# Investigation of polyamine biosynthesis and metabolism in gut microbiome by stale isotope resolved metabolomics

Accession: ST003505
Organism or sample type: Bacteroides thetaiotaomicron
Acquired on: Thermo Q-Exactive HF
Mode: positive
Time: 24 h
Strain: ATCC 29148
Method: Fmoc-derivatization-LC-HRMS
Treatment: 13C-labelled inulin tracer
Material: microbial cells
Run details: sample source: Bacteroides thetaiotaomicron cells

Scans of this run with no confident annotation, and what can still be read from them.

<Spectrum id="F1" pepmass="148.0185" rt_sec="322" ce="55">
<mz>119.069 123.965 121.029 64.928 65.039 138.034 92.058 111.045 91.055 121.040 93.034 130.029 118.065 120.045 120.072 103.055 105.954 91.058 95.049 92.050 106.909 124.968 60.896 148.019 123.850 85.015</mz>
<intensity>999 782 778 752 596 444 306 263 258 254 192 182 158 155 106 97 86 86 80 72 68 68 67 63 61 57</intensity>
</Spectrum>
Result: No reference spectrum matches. No formula scored well.

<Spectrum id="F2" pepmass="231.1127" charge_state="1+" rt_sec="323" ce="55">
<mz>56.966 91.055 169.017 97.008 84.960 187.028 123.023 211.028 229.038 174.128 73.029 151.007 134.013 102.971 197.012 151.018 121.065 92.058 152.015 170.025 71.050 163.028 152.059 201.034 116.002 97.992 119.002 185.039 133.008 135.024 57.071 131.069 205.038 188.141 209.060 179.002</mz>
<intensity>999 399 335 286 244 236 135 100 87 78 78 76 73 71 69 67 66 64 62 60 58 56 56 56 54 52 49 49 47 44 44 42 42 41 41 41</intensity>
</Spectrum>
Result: Ion formula C13H15N2O2+; adduct and structure open. Another ion of the same compound would help confirm this. Some main peaks are unassigned, so the spectrum may be mixed.

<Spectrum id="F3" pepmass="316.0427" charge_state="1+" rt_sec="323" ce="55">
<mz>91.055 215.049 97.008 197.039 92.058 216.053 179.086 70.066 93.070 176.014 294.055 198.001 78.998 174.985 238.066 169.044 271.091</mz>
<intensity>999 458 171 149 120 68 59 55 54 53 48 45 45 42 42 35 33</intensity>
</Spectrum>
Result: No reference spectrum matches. No formula scored well. By mass alone: 93.070 C7H9+, 91.055 C7H7+, 70.066 C4H8N+.
